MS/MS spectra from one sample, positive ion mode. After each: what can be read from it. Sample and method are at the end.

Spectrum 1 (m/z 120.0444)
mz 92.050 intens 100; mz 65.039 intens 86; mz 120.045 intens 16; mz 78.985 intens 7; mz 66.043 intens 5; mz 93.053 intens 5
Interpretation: [M+H-H2O]+ of C7H7NO2; best candidate, uncertain: 2-Aminobenzoic acid, Nc1ccccc1C(=O)O. This scan alone may not settle the call. It comes off at 15.5 min.
Fragment ions: 65.039: C5H5+; 92.050: C6H6N+; 120.045: C7H6NO+ precursor
Chance of each structure for C7H7NO2 [M+H-H2O]+: 2-Aminobenzoic acid, Nc1ccccc1C(=O)O (57%); none of these (43%)

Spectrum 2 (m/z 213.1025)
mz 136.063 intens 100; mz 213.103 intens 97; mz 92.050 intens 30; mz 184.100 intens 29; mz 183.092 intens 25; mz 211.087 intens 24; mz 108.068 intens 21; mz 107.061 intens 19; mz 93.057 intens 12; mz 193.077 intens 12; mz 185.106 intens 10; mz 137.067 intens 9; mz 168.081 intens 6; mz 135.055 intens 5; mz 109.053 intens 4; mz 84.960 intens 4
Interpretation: [M+H]+ of C13H12N2O; best candidate, uncertain: N-(4-anilinophenyl)formamide, O=CNc1ccc(Nc2ccccc2)cc1. Likely class: Benzene and substituted derivatives. It comes off at 15.6 min.
Fragment ions: 92.050: C6H6N+; 93.057: C6H7N+•; 107.061: C6H7N2+; 108.068: C6H8N2+•; 135.055: C7H7N2O+; 136.063: C7H8N2O+•; 168.081: C12H10N+; 183.092: C12H11N2+; 184.100: C12H12N2+•; 213.103: C13H13N2O+ precursor
Chance of each structure for C13H12N2O [M+H]+: N-(4-anilinophenyl)formamide, O=CNc1ccc(Nc2ccccc2)cc1 (60%); none of these (40%)

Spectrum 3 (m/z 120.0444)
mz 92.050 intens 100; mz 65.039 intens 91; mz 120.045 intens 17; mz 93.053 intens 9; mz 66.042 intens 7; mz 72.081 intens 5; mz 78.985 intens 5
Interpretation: [M+H-H2O]+ of C7H7NO2; probably 2-Aminobenzoic acid, Nc1ccccc1C(=O)O or a near isomer. It comes off at 15.6 min.
Fragment ions: 65.039: C5H5+; 92.050: C6H6N+; 120.045: C7H6NO+ precursor
Chance of each structure for C7H7NO2 [M+H-H2O]+: 2-Aminobenzoic acid, Nc1ccccc1C(=O)O (47%); none of these (53%)

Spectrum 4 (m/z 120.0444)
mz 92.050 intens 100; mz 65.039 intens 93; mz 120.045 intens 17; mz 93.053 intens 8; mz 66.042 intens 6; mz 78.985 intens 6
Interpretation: [M+H-H2O]+ of C7H7NO2; best candidate, uncertain: 2-Aminobenzoic acid, Nc1ccccc1C(=O)O. This scan alone may not settle the call. It comes off at 15.6 min.
Fragment ions: 65.039: C5H5+; 92.050: C6H6N+; 120.045: C7H6NO+ precursor
Chance of each structure for C7H7NO2 [M+H-H2O]+: 2-Aminobenzoic acid, Nc1ccccc1C(=O)O (57%); none of these (43%)

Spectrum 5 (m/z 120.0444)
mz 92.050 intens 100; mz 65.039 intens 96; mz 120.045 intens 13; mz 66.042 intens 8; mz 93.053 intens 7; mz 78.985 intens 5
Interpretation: [M+H-H2O]+ of C7H7NO2; probably 2-Aminobenzoic acid, Nc1ccccc1C(=O)O or a near isomer. It comes off at 15.6 min.
Fragment ions: 65.039: C5H5+; 92.050: C6H6N+; 120.045: C7H6NO+ precursor
Chance of each structure for C7H7NO2 [M+H-H2O]+: 2-Aminobenzoic acid, Nc1ccccc1C(=O)O (47%); none of these (53%)

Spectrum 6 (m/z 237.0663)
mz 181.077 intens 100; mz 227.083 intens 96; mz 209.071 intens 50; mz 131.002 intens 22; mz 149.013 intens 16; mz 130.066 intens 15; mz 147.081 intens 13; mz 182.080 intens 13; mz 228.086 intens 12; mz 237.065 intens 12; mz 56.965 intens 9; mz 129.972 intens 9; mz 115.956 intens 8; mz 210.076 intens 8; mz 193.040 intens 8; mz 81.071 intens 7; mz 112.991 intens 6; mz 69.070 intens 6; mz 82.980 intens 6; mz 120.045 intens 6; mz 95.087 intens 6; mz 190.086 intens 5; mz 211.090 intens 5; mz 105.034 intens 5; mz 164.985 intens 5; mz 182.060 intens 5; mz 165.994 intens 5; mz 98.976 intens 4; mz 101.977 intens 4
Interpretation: Composition C14H9N2O2+; not identified further. This scan alone may not settle the call. It comes off at 15.7 min.

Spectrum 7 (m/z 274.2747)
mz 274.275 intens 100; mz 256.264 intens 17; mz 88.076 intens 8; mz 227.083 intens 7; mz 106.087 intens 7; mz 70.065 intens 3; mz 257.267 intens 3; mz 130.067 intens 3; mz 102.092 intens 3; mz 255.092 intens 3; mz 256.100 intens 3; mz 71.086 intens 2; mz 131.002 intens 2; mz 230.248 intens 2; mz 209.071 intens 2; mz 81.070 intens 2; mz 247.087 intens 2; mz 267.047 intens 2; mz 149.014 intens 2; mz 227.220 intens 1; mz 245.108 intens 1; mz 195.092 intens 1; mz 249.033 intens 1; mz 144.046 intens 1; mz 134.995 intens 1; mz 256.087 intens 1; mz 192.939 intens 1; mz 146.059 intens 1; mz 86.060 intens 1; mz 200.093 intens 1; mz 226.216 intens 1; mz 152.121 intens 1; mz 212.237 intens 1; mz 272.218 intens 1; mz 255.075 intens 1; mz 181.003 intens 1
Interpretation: Tentatively Lauryldiethanolamine, CCCCCCCCCCCCN(CCO)CCO or a related isomer (C16H35NO2, [M+H]+). It comes off at 15.7 min.
Fragment ions: 70.065: C4H8N+; 71.086: C5H11+; 81.070: C6H9+; 86.060: C4H8NO+; 88.076: C4H10NO+; 102.092: C5H12NO+; 106.087: C4H12NO2+; 212.237: C14H30N+; 226.216: C14H28NO+; 230.248: C14H32NO+; 256.264: C16H34NO+; 274.275: C16H36NO2+ precursor
Chance of each structure: Lauryldiethanolamine, CCCCCCCCCCCCN(CCO)CCO as [M+H]+ (58%); Palmitic acid, CCCCCCCCCCCCCCCC(=O)O as [M+NH4]+ (33%); none of these (9%)

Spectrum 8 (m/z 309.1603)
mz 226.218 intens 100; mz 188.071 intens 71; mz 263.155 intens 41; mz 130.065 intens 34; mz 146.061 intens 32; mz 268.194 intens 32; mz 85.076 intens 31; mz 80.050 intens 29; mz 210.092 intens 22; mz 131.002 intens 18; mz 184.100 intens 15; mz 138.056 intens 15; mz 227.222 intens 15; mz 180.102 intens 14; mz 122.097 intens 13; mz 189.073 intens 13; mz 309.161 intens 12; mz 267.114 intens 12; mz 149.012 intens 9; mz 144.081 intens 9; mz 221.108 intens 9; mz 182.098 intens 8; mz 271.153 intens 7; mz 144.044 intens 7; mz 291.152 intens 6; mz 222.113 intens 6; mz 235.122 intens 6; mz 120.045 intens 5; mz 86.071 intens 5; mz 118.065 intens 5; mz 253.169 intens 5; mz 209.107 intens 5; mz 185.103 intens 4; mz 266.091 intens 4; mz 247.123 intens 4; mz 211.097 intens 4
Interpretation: Precursor loses C3H6 to 267.114, CH2O2 to 263.155. Low-mass fragments fit 144.081 C10H10N+, 138.056 C7H8NO2+, 130.065 C9H8N+, 122.097 C8H12N+, 118.065 C8H8N+, 86.071 C3H8N3+, 85.076 C4H9N2+, 80.050 C5H6N+. It comes off at 15.8 min.

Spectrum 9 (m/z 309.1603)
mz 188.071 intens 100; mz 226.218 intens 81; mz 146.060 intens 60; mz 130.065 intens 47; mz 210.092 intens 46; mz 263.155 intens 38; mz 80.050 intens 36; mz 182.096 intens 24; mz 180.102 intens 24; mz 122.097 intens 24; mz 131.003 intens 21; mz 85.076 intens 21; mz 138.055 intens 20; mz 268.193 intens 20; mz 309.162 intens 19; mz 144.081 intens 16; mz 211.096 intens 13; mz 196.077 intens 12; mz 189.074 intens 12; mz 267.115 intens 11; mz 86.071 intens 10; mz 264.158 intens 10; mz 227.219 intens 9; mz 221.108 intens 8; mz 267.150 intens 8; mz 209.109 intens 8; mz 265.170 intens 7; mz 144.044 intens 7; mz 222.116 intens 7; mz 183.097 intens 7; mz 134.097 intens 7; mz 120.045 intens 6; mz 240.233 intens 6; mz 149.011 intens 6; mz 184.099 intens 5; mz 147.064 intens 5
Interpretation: Precursor loses C3H6 to 267.115, CH2O2 to 263.155. Low-mass fragments fit 144.081 C10H10N+, 138.055 C7H8NO2+, 134.097 C9H12N+, 130.065 C9H8N+, 122.097 C8H12N+, 86.071 C3H8N3+, 85.076 C4H9N2+, 80.050 C5H6N+. It comes off at 15.8 min.

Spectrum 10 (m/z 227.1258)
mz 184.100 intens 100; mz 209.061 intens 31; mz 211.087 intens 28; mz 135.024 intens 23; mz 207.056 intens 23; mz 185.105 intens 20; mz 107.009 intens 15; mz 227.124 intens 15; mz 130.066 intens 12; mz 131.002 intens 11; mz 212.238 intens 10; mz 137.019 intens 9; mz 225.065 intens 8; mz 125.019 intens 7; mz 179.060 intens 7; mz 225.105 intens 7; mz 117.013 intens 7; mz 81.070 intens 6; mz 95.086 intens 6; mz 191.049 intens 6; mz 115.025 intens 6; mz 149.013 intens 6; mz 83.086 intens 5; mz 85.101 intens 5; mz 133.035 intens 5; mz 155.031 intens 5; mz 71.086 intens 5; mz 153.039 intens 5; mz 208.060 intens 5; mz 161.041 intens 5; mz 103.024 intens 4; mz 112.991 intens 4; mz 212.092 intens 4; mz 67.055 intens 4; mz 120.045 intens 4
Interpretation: Ion formula probably C10H20NaO4+. This scan alone may not settle the call. Some main peaks are unassigned, so the spectrum may be mixed. It comes off at 15.9 min.

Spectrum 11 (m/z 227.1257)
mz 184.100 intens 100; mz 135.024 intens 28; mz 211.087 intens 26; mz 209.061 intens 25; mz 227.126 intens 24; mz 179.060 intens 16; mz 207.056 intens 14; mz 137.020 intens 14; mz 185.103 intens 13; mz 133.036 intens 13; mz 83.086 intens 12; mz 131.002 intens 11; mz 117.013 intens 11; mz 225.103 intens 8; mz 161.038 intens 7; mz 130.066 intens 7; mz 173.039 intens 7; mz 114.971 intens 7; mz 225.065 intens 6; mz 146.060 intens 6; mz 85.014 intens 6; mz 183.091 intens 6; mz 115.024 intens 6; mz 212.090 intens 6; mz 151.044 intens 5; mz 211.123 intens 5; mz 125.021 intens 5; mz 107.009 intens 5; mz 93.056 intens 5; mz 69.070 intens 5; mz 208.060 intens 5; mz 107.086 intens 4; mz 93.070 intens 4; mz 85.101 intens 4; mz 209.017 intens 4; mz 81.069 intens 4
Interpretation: Ion formula probably C10H20NaO4+. This scan alone may not settle the call. Some main peaks are unassigned, so the spectrum may be mixed. It comes off at 15.9 min.

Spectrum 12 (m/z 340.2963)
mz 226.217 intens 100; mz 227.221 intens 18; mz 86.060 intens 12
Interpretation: Tentative formulas, best first: C19H38N3O2+ 0.62. Top candidate: [M+H]+ of C19H37N3O2. Assuming C19H38N3O2+: main product ions: 226.217 C14H28NO+, 86.060 C4H8NO+. It comes off at 15.9 min.

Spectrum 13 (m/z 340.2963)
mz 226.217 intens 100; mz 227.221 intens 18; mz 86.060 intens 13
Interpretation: Tentative formulas, best first: C19H38N3O2+ 0.58. Top candidate: [M+H]+ of C19H37N3O2. Assuming C19H38N3O2+: peaks explained: 226.217 C14H28NO+, 86.060 C4H8NO+. It comes off at 15.9 min.

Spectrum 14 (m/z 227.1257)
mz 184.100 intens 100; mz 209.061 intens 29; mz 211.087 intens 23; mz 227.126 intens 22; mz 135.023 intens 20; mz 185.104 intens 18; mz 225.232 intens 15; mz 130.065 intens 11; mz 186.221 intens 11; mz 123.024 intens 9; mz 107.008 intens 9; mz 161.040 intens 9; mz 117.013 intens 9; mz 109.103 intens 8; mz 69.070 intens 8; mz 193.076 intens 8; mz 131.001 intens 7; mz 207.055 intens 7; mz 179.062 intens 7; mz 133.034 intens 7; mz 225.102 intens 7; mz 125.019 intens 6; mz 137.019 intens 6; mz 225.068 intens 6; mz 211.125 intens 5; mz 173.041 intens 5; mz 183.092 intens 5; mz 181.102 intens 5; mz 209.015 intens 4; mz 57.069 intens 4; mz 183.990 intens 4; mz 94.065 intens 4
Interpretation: Ion formula probably C10H20NaO4+. This scan alone may not settle the call. Some main peaks are unassigned, so the spectrum may be mixed. It comes off at 15.9 min.

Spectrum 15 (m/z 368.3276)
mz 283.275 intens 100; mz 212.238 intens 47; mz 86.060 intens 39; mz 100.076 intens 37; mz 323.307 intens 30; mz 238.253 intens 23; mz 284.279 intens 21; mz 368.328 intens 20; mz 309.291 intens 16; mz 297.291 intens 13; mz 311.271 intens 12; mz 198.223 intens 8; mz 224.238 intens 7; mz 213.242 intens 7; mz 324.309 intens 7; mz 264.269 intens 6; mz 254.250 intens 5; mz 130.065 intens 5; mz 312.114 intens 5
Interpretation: Tentative formulas, best first: C21H42N3O2+ 0.77. Top candidate: [M+H]+ of C21H41N3O2. Assuming C21H42N3O2+: main product ions: 323.307 C20H39N2O+, 311.271 C18H35N2O2+, 309.291 C19H37N2O+, 297.291 C18H37N2O+, 283.275 C17H35N2O+, 264.269 C18H34N+, 238.253 C16H32N+, 224.238 C15H30N+, 212.238 C14H30N+, 198.223 C13H28N+, 130.065 C9H8N+, 100.076 C5H10NO+, 86.060 C4H8NO+. Precursor loses CH3NO to 323.307. It comes off at 16.0 min.

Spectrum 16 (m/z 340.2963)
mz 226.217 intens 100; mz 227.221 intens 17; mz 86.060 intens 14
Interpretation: Tentative formulas, best first: C19H38N3O2+ 0.66. Top candidate: [M+H]+ of C19H37N3O2. Assuming C19H38N3O2+: fragment formulas: 226.217 C14H28NO+, 86.060 C4H8NO+. It comes off at 16.0 min.

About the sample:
Instrument: maXis
Preparation in this study: Cultures grown in DMBgly, KsB, MM9 or R4 media; extracts analysed by LC-MS/MS on a maXis qTOF.
Medium: DMBgly
Run type: medium control
Data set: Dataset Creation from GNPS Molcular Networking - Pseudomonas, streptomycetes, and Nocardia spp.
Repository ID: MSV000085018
